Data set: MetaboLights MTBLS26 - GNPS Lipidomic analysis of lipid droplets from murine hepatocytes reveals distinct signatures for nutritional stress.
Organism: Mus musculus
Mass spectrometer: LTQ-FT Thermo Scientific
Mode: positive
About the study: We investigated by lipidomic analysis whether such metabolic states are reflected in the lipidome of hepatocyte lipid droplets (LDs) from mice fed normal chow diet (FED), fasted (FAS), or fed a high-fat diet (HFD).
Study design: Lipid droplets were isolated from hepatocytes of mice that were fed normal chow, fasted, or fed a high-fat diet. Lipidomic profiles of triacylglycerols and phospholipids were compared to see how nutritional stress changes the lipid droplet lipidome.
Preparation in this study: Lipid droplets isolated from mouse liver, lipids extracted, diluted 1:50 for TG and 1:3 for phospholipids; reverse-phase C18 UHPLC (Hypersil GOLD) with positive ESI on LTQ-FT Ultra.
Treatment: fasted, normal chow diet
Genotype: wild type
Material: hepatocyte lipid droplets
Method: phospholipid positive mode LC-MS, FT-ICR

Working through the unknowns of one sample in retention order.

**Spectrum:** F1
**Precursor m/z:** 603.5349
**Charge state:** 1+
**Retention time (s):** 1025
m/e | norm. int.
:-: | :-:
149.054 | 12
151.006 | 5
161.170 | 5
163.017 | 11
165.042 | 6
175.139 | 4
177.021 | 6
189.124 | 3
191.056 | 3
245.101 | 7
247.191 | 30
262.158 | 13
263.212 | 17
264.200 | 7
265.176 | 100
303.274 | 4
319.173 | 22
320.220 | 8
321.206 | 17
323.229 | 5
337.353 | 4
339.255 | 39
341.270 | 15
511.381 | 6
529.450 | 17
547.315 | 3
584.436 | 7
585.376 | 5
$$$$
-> Best ion formula, uncertain: C39H71O4+. Some main peaks are unassigned, so the spectrum may be mixed.

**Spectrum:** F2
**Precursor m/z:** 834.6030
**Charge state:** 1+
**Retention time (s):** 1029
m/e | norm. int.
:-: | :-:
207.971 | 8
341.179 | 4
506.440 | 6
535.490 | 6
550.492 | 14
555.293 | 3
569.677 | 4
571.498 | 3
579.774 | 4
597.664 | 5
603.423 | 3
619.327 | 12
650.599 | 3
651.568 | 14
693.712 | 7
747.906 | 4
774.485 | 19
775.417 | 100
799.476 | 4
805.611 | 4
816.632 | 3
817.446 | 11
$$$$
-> Best ion formula, uncertain: C48H85NO8P+. Some main peaks are unassigned, so the spectrum may be mixed.

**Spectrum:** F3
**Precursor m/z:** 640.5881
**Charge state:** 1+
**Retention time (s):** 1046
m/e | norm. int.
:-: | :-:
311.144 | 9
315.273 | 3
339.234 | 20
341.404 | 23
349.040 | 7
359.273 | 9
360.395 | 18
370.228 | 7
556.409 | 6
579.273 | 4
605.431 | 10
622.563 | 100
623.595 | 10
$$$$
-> Best ion formula, uncertain: C39H78NO5+. A better scan would help confirm this. Some main peaks are unassigned, so the spectrum may be mixed.

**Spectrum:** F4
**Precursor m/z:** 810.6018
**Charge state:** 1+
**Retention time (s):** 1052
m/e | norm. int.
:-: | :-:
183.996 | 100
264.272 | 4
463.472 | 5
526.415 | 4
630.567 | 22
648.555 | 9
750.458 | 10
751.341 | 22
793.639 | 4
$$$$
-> A weak lead: PC 38:4, C46H84NO8P, [M+H]+. A better scan would help confirm this. Confidence 0.69.

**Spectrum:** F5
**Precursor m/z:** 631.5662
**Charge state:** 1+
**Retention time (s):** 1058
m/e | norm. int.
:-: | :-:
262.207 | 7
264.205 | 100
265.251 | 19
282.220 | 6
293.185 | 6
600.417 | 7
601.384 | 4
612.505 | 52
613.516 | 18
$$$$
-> Best ion formula, uncertain: C41H75O4+. Some main peaks are unassigned, so the spectrum may be mixed.

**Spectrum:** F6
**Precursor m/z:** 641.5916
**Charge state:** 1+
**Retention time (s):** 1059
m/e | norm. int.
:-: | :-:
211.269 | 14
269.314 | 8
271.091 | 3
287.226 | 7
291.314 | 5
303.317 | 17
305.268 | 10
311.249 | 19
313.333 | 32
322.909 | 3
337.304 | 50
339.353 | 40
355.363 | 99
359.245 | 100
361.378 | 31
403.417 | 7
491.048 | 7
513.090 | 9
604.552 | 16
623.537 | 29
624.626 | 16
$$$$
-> Best ion formula, uncertain: C39H78NO5+. The selected precursor is its M+1 isotope peak.

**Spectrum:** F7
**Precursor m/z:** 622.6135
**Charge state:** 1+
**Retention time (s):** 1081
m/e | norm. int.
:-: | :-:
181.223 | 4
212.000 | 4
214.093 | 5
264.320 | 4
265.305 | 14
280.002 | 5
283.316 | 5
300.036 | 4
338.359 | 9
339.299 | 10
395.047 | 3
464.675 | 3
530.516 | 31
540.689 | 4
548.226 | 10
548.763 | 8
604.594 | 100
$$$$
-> Best ion formula, uncertain: C40H80NO3+.

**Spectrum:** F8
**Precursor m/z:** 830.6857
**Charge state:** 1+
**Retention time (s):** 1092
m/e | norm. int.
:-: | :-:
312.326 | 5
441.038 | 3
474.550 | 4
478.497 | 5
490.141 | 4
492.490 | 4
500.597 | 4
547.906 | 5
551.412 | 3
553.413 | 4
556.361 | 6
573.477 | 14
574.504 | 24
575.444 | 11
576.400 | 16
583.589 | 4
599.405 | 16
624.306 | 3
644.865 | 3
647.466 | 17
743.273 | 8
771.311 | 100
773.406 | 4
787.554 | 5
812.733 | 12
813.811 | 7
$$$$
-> Best ion formula, uncertain: C51H92NO7+. This ion alone may not settle the call. Some main peaks are unassigned, so the spectrum may be mixed.

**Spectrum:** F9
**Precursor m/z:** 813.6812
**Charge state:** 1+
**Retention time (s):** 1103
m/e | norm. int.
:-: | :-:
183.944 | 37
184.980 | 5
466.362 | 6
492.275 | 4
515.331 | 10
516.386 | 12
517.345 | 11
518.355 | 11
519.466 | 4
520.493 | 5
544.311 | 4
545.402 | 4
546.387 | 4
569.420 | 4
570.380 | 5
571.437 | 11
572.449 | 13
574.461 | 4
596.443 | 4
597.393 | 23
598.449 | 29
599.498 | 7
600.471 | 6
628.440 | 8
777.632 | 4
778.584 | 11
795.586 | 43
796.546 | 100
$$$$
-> Best ion formula, uncertain: C51H90NO6+. The selected precursor is its M+1 isotope peak.

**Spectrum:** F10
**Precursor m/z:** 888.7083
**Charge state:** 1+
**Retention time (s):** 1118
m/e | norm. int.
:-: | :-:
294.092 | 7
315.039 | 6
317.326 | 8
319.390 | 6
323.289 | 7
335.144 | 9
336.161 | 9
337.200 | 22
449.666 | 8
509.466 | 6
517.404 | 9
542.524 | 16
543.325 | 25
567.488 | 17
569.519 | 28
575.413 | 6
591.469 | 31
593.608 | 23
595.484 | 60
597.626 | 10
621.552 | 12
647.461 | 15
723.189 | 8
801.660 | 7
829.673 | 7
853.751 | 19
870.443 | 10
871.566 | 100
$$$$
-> Best ion formula, uncertain: C57H94NO6+. A better scan would help confirm this. Confidence 0.87.

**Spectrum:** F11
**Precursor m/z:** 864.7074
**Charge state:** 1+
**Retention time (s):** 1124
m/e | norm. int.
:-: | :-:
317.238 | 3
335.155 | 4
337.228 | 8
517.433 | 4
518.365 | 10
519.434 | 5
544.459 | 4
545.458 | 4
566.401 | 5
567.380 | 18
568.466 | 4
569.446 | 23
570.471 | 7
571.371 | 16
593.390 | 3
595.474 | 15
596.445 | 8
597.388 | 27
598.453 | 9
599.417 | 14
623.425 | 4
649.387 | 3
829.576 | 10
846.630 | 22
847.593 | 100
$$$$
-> Best ion formula, uncertain: C55H94NO6+. Some main peaks are unassigned, so the spectrum may be mixed.

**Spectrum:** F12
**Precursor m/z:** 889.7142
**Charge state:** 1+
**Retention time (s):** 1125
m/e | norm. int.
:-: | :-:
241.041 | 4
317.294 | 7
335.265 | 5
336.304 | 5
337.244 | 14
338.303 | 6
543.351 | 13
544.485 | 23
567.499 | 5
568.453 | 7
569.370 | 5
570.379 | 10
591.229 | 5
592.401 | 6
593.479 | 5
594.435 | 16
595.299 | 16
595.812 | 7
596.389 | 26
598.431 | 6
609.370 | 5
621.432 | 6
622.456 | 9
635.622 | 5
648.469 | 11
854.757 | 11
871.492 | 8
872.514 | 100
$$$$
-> Best ion formula, uncertain: C57H94NO6+. The selected precursor is its M+1 isotope peak.

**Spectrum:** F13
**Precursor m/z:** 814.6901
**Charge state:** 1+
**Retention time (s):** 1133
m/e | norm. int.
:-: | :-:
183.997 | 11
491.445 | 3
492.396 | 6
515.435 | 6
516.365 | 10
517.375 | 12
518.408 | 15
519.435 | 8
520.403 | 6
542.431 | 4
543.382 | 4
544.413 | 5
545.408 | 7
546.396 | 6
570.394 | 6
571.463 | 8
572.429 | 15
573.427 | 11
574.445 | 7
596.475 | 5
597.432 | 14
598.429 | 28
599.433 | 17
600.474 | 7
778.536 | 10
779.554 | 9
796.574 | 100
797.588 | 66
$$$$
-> Best ion formula, uncertain: C51H92NO6+. Some main peaks are unassigned, so the spectrum may be mixed.

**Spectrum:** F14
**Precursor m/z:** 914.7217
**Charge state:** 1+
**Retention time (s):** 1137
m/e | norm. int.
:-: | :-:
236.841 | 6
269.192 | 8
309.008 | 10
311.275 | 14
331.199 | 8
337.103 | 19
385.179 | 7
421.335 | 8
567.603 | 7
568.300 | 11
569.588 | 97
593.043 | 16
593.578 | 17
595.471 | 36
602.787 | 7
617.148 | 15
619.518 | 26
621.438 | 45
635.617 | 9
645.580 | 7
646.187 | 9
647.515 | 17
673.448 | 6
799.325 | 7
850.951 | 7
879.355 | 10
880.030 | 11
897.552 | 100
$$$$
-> Best ion formula, uncertain: C59H96NO6+. Confidence 0.74.

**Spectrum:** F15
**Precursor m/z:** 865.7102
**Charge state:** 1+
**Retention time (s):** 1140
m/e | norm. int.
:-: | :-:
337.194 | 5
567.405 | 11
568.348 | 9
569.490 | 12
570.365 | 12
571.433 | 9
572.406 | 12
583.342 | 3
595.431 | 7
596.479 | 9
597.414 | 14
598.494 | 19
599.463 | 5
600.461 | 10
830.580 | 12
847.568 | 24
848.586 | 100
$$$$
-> Best ion formula, uncertain: C55H94NO6+. The selected precursor is its M+1 isotope peak.

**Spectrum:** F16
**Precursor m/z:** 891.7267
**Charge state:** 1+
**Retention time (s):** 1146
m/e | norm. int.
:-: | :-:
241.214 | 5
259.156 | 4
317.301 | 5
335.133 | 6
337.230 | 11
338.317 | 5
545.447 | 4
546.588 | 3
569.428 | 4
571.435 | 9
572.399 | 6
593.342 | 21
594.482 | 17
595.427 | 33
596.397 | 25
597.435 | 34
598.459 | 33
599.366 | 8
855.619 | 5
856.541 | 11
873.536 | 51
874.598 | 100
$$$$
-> Best ion formula, uncertain: C57H96NO6+. The selected precursor is its M+1 isotope peak.

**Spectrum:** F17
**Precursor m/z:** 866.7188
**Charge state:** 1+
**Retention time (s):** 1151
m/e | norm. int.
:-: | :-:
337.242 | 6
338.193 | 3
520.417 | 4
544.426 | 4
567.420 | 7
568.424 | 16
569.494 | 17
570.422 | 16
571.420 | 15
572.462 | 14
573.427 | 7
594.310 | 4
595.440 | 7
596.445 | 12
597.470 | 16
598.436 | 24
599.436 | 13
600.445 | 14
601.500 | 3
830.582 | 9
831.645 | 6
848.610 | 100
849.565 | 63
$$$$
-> Best ion formula, uncertain: C55H96NO6+. A better scan would help confirm this. Some main peaks are unassigned, so the spectrum may be mixed.

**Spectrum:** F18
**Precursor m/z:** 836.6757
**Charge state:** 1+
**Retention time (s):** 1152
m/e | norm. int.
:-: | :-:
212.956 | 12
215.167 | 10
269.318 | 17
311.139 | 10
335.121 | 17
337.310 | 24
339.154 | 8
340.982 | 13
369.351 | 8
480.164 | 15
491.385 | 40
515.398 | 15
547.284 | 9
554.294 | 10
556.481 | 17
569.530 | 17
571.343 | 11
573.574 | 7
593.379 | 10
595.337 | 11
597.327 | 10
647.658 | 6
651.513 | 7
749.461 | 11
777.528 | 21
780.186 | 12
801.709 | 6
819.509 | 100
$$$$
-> Best ion formula, uncertain: C53H90NO6+. A better scan would help confirm this. Some main peaks are unassigned, so the spectrum may be mixed.

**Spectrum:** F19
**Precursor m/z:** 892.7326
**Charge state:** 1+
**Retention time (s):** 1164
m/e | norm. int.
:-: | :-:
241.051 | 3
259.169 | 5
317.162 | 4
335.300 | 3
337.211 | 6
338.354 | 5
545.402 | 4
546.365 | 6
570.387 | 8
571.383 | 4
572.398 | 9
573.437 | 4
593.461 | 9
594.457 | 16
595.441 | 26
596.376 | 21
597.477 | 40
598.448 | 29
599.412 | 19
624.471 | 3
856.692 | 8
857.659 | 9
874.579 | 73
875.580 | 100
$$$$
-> Best ion formula, uncertain: C57H98NO6+. A better scan would help confirm this. Some main peaks are unassigned, so the spectrum may be mixed.
